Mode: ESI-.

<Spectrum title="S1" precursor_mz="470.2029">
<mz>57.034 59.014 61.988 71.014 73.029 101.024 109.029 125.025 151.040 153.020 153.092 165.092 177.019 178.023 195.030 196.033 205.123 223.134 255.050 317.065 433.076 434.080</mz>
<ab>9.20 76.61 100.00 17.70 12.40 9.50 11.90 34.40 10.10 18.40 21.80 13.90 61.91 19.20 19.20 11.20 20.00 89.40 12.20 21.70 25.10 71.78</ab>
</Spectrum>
Ion formula probably C22H32NO10-. Collision energy 27.5.
Peak formulas, by exact mass: 57.034 C3H5O-; 59.014 C2H3O2-; 71.014 C3H3O2-; 73.029 C3H5O2-; 101.024 C4H5O3-; 109.029 C6H5O2-; 125.025 C6H5O3-; 151.040 C8H7O3-; 153.020 C7H5O4-; 153.092 C9H13O2-; 165.092 C10H13O2-; 177.019 C9H5O4-; 195.030 C9H7O5-; 205.123 C13H17O2-; 223.134 C13H19O3-; 255.050 C11H11O7-

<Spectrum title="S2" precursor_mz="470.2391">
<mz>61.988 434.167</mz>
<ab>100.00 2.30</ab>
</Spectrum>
Ion formula probably C23H36NO9-. Collision energy 27.5.

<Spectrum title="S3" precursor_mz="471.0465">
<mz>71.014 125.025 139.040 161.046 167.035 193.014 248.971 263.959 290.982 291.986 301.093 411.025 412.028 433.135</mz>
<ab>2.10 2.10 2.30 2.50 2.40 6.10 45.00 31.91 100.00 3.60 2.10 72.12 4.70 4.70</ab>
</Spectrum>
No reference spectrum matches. Tentative formulas, best first: C16H15N4O11S- 0.14. Precursor loses C2H4O2 to 411.025, C6H12O6 to 290.982. Collision energy 27.5.

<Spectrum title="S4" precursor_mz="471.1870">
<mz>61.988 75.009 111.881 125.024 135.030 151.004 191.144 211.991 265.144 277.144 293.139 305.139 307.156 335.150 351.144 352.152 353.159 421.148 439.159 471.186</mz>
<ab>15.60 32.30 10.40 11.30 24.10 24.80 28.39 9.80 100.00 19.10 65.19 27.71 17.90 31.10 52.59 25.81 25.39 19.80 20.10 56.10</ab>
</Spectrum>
Ion formula probably C22H31O11-. Collision energy 27.5.
Peak formulas, by exact mass: 75.009 C2H3O3-; 125.024 C6H5O3-; 135.030 C4H7O5-; 191.144 C13H19O-; 265.144 C15H21O4-; 293.139 C16H21O5-; 305.139 C17H21O5-; 335.150 C18H23O6-; 471.186 C22H31O11- (precursor)

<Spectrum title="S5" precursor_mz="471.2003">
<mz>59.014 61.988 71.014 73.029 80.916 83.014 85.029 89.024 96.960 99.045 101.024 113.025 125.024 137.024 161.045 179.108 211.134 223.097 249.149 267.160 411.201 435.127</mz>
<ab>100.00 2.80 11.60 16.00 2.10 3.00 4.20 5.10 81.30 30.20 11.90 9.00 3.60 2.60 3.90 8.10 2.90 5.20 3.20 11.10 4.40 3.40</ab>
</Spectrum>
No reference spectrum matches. Tentative formulas, best first: C22H35N2O5S2- 0.12. By mass alone: 113.025 C5H5O3-, 101.024 C4H5O3-, 99.045 C5H7O2-, 89.024 C3H5O3-, 73.029 C3H5O2-, 71.014 C3H3O2-, 59.014 C2H3O2-. Collision energy 27.5.

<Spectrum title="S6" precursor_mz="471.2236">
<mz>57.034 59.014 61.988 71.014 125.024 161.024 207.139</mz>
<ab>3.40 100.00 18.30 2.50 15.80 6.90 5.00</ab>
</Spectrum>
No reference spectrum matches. No formula scored well. By mass alone: 125.024 C6H5O3-, 59.014 C2H3O2-. Collision energy 27.5.

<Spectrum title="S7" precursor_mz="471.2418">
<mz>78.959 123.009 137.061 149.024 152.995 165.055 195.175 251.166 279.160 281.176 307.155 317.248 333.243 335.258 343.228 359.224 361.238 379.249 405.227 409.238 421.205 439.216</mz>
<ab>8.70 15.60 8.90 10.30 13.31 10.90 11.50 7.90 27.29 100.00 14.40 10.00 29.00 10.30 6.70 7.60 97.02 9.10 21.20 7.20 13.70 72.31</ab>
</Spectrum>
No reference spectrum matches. Tentative formulas, best first: C24H39O7S- 0.38. Precursor loses CH4O to 439.216. By mass alone: 137.061 C8H9O2-. Collision energy 27.5.

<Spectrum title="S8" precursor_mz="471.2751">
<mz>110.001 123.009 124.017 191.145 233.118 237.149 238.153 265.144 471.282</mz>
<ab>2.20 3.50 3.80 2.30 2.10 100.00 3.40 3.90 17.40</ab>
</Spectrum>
Ion formula probably C28H39O6-. Collision energy 27.5.
Peak formulas, by exact mass: 237.149 C14H21O3-

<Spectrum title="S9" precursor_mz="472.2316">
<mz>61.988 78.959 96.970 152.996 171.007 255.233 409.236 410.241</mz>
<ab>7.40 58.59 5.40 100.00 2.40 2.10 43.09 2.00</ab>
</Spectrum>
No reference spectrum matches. Tentative formulas, best first: C19H39NO10P- 0.72. Assuming C19H39NO10P-: peaks explained: 152.996 C3H6O5P-, 96.970 H2O4P-, 78.959 O3P-. Collision energy 27.5.

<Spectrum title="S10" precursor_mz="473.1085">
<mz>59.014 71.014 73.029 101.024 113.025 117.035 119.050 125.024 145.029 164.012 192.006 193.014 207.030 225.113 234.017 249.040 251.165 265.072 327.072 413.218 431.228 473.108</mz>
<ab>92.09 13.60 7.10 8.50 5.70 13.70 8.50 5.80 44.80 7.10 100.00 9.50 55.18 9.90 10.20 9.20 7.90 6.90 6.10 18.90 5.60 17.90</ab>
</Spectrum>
[M-H]- of C23H22O11; a weak lead is COc1c(O)cc2c(c1O)C1OC(COC(=O)C=Cc3ccc(O)cc3)C(O)C(O)C1OC2=O or something close to it. Class: Cinnamic acids and derivatives. Collision energy 27.5.
Chance of each structure for C23H22O11 [M-H]-: COc1c(O)cc2c(c1O)C1OC(COC(=O)C=Cc3ccc(O)cc3)C(O)C(O)C1OC2=O 13%; other 87%
Peak formulas, by exact mass: 59.014 C2H3O2-; 71.014 C3H3O2-; 73.029 C3H5O2-; 101.024 C4H5O3-; 113.025 C5H5O3-; 117.035 C8H5O-; 119.050 C8H7O-; 125.024 C6H5O3-; 145.029 C9H5O2-; 193.014 C9H5O5-; 207.030 C10H7O5-; 234.017 C11H6O6-•; 249.040 C12H9O6-; 265.072 C13H13O6-; 327.072 C14H15O9-; 473.108 C23H21O11- (precursor)

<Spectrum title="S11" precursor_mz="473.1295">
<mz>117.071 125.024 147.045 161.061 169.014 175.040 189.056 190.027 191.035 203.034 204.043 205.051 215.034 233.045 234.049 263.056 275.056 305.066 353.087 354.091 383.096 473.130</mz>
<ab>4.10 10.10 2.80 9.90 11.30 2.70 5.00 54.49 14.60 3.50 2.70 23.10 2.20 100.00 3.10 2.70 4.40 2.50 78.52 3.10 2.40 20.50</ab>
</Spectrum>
Ion formula probably C20H25O13-. Collision energy 27.5.
Chance of each structure for C20H26O13 [M-H]-: CC(=O)c1c(O)c(C2OC(CO)C(O)C(O)C2O)c(O)c2c1OC1(C2)OC(CO)C(O)C1O 37%; other 63%
Peak formulas, by exact mass: 117.071 C9H9-; 125.024 C6H5O3-; 161.061 C10H9O2-; 169.014 C7H5O5-; 189.056 C11H9O3-; 190.027 C10H6O4-•; 191.035 C10H7O4-; 205.051 C11H9O4-; 233.045 C12H9O5-; 275.056 C14H11O6-; 353.087 C16H17O9-; 473.130 C20H25O13- (precursor)

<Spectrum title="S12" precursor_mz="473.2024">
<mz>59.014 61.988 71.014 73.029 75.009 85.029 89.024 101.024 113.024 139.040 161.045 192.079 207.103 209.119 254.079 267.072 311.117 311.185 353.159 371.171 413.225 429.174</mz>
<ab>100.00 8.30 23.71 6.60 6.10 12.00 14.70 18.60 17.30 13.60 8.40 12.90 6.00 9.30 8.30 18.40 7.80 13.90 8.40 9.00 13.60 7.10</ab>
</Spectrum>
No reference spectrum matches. No formula scored well. By mass alone: 139.040 C7H7O3-, 113.024 C5H5O3-, 101.024 C4H5O3-, 89.024 C3H5O3-, 85.029 C4H5O2-, 75.009 C2H3O3-, 73.029 C3H5O2-, 71.014 C3H3O2-, 59.014 C2H3O2-. Commonly read as 113.024 (hexuronic acid or hexose fragment), though other structures fit. Collision energy 27.5.

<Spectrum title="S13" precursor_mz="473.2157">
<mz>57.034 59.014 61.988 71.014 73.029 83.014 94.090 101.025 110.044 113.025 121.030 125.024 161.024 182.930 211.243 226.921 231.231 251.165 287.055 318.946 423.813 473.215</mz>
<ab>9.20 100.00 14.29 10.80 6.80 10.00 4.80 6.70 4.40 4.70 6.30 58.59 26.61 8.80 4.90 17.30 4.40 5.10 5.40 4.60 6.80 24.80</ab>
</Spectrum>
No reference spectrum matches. No formula scored well. By mass alone: 125.024 C6H5O3-, 101.025 C4H5O3-, 83.014 C4H3O2-, 73.029 C3H5O2-, 71.014 C3H3O2-, 59.014 C2H3O2-, 57.034 C3H5O-. Collision energy 27.5.

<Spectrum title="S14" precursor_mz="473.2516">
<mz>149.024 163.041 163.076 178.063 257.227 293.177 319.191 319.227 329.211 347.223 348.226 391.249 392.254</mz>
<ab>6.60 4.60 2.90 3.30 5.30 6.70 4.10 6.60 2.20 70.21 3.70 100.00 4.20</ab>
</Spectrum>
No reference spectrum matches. No formula scored well. Collision energy 27.5.

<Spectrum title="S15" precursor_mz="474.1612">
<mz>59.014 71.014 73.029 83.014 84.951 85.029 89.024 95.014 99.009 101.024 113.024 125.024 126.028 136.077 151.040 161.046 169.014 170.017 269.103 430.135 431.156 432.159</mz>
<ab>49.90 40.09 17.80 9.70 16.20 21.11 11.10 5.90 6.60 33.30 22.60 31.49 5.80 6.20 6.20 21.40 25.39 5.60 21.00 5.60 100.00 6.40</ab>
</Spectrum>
Likely NC(=O)C(OC1OC(COC2OC(CO)C(O)C(O)C2O)C(O)C(O)C1O)c1ccccc1 or a close isomer (C20H29NO12, [M-H]-). Collision energy 27.5.
Chance of each structure for C20H29NO12 [M-H]-: NC(=O)C(OC1OC(COC2OC(CO)C(O)C(O)C2O)C(O)C(O)C1O)c1ccccc1 20%; other 80%
Peak formulas, by exact mass: 59.014 C2H3O2-; 71.014 C3H3O2-; 73.029 C3H5O2-; 83.014 C4H3O2-; 85.029 C4H5O2-; 89.024 C3H5O3-; 95.014 C5H3O2-; 99.009 C4H3O3-; 101.024 C4H5O3-; 113.024 C5H5O3-; 125.024 C6H5O3-; 136.077 C8H10NO-; 151.040 C8H7O3-; 161.046 C6H9O5-; 169.014 C7H5O5-; 269.103 C13H17O6-; 430.135 C18H24NO11- (loss of C2H4O); 431.156 C19H27O11- (loss of HNCO)

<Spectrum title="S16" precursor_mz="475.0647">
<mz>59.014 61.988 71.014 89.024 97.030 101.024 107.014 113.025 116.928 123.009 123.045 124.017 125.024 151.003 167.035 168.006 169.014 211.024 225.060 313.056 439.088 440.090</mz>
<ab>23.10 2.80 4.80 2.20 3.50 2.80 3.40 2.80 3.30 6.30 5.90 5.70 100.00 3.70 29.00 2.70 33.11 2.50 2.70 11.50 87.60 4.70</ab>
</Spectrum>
Ion formula probably C19H20ClO12-. Collision energy 27.5.
Peak formulas, by exact mass: 59.014 C2H3O2-; 71.014 C3H3O2-; 123.045 C7H7O2-; 125.024 C6H5O3-; 167.035 C8H7O4-; 169.014 C7H5O5-; 313.056 C13H13O9-; 439.088 C19H19O12- (loss of HCl)

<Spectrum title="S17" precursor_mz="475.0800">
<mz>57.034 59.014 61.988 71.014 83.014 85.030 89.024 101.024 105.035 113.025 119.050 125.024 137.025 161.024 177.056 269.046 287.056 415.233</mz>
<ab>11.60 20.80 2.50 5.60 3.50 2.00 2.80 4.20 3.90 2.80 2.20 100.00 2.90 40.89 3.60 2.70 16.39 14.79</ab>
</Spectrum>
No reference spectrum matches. Tentative formulas, best first: C22H20O10P- 0.64. The first would be C22H21O10P as [M-H]-. Assuming C22H20O10P-: main product ions: 287.056 C15H11O6-, 161.024 C9H5O3-, 125.024 C6H5O3-, 101.024 C4H5O3-, 71.014 C3H3O2-, 59.014 C2H3O2-, 57.034 C3H5O-. Collision energy 27.5.

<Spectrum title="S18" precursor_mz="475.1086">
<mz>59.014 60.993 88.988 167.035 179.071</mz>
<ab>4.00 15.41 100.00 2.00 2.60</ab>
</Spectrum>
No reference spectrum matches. Tentative formulas, best first: C24H19N4O5S- 0.09. Collision energy 27.5.

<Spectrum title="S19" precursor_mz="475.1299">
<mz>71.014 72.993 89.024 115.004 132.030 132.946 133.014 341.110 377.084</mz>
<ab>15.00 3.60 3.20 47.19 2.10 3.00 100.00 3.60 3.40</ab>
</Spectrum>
Ion formula probably C16H27O16-. Collision energy 27.5.
Peak formulas, by exact mass: 71.014 C3H3O2-; 115.004 C4H3O4-; 133.014 C4H5O5-

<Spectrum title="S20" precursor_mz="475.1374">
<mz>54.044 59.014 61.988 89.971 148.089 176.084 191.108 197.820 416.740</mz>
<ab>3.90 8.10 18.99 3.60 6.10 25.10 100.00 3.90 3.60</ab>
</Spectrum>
Ion formula probably C21H28ClO10-. Collision energy 27.5.
Peak formulas, by exact mass: 59.014 C2H3O2-; 176.084 C11H12O2-•; 191.108 C12H15O2-

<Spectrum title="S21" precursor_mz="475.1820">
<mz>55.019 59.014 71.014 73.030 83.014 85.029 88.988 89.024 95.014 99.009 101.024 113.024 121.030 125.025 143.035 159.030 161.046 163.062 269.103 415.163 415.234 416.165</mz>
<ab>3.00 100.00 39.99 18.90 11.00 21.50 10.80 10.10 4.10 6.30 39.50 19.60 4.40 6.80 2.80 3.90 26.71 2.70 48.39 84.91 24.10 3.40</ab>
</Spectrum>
[M+CH3COO]- of C19H28O10; a weak lead is CC1OC(OCc2ccccc2)C(O)C(OC2OC(CO)C(O)C(O)C2O)C1O or something close to it. Collision energy 27.5.
Peak formulas, by exact mass: 59.014 C2H3O2-; 71.014 C3H3O2-; 73.030 C3H5O2-; 83.014 C4H3O2-; 85.029 C4H5O2-; 88.988 C2HO4-; 89.024 C3H5O3-; 95.014 C5H3O2-; 99.009 C4H3O3-; 101.024 C4H5O3-; 113.024 C5H5O3-; 121.030 C7H5O2-; 125.025 C6H5O3-; 161.046 C6H9O5-; 269.103 C13H17O6-

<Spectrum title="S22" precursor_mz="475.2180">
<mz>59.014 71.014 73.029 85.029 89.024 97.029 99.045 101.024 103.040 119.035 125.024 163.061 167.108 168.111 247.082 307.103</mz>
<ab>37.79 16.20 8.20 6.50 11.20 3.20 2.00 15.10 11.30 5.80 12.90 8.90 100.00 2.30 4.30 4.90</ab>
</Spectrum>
[M-H]- of C22H36O11; a weak lead is CC(C)=CCCC(C)=CC(=O)OC1OC(COC2OC(C)C(O)C(O)C2O)C(O)C(O)C1O or something close to it. Collision energy 27.5.
Chance of each structure for C22H36O11 [M-H]-: CC(C)=CCCC(C)=CC(=O)OC1OC(COC2OC(C)C(O)C(O)C2O)C(O)C(O)C1O 15%; other 85%
Peak formulas, by exact mass: 59.014 C2H3O2-; 71.014 C3H3O2-; 73.029 C3H5O2-; 85.029 C4H5O2-; 89.024 C3H5O3-; 101.024 C4H5O3-; 103.040 C4H7O3-; 119.035 C4H7O4-; 125.024 C6H5O3-; 163.061 C6H11O5-; 167.108 C10H15O2-; 247.082 C10H15O7-; 307.103 C12H19O9-

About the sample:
Species named by the depositors: Ardisia japonica
Instrument: Q Exactive
Dataset: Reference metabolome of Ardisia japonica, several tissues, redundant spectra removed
